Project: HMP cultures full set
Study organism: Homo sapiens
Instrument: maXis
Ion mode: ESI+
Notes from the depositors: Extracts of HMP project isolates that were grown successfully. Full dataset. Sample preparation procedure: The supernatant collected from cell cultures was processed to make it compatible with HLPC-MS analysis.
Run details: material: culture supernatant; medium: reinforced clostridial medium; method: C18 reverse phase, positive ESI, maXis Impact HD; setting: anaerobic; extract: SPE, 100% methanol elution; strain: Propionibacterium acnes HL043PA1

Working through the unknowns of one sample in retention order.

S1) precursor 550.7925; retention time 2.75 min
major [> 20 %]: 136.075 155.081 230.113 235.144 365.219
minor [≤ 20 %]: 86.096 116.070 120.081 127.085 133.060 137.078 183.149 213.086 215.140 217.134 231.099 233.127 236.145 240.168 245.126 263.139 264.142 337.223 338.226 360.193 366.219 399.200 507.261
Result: By mass alone: 120.081 C8H10N+, 86.096 C5H12N+. No formula scored well. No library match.

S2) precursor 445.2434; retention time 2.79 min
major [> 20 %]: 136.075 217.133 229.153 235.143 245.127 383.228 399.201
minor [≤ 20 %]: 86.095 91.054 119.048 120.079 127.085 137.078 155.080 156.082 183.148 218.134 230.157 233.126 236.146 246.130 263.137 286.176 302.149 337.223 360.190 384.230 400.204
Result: Losses from the precursor: C2H6O to 399.201. By mass alone: 86.095 C5H12N+. No formula scored well. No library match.

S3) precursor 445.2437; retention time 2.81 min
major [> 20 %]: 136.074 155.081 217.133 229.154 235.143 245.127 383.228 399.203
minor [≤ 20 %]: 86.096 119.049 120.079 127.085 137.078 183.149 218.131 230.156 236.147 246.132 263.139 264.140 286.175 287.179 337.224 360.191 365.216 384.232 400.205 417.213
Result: Losses from the precursor: C2H6O to 399.203. By mass alone: 86.096 C5H12N+. Candidate ion formulas, none certain: C23H33N4O5+ 0.08. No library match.

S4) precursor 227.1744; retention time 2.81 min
major [> 20 %]: 86.095 [C5H12N+ (loss of C7H11NO2)] 199.179 [C11H23N2O+ (loss of CO)] 227.175 [precursor]
minor [≤ 20 %]: 84.080 87.098 98.095 114.090 [C6H12NO+ (loss of C6H11NO)] 143.118 [C7H15N2O+ (loss of C5H8O)] 154.159 [C10H20N+ (loss of C2H3NO2)] 155.161 181.170 182.153 [C11H20NO+ (loss of CH3NO)] 183.155 200.181
Result: Tentatively Cyclo(L-leucyl-leucyl), CC(C)CC1NC(=O)C(CC(C)C)NC1=O or a related isomer (C12H22N2O2, [M+H]+). Likely class: Carboxylic acids and derivatives.
Possible structures for C12H22N2O2 [M+H]+ (probability): Cyclo(L-leucyl-leucyl), CC(C)CC1NC(=O)C(CC(C)C)NC1=O (51%); Cyclo-(Leu-Ile), CCC(C)C1N=C(O)C(CC(C)C)N=C1O (4%); none of these (45%)

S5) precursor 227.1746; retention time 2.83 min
major [> 20 %]: 86.096 [C5H12N+ (loss of C7H11NO2)] 227.175 [precursor]
minor [≤ 20 %]: 87.097 98.095 114.091 [C6H12NO+ (loss of C6H11NO)] 154.159 [C10H20N+ (loss of C2H3NO2)] 155.163 171.116 182.154 [C11H20NO+ (loss of CH3NO)] 183.155 199.179 [C11H23N2O+ (loss of CO)] 200.184
Result: Tentatively Cyclo(L-leucyl-leucyl), CC(C)CC1NC(=O)C(CC(C)C)NC1=O or a related isomer (C12H22N2O2, [M+H]+). Likely class: Carboxylic acids and derivatives.
Possible structures for C12H22N2O2 [M+H]+ (probability): Cyclo(L-leucyl-leucyl), CC(C)CC1NC(=O)C(CC(C)C)NC1=O (51%); Cyclo-(Leu-Ile), CCC(C)C1N=C(O)C(CC(C)C)N=C1O (4%); none of these (45%)

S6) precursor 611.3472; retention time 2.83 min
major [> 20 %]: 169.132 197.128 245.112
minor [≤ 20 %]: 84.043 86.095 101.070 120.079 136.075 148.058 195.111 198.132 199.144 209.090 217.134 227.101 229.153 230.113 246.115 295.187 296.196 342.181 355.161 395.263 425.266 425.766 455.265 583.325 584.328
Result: By mass alone: 101.070 C4H9N2O+, 86.095 C5H12N+. Possible markers: 86.095 (leucine or isoleucine immonium). No formula scored well. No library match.

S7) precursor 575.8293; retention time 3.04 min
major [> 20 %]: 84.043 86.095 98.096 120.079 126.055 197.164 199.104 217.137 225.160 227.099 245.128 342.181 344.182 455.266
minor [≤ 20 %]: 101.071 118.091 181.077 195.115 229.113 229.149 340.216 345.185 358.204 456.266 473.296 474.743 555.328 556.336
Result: By mass alone: 126.055 C6H8NO2+, 101.071 C4H9N2O+, 98.096 C6H12N+, 86.095 C5H12N+. Possible markers: 86.095 (leucine or isoleucine immonium). No formula scored well. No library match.

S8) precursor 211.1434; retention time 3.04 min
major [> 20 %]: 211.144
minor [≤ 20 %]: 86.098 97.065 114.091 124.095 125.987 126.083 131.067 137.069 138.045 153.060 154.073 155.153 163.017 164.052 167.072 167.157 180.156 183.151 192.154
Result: Ion formula probably C11H19N2O2+.
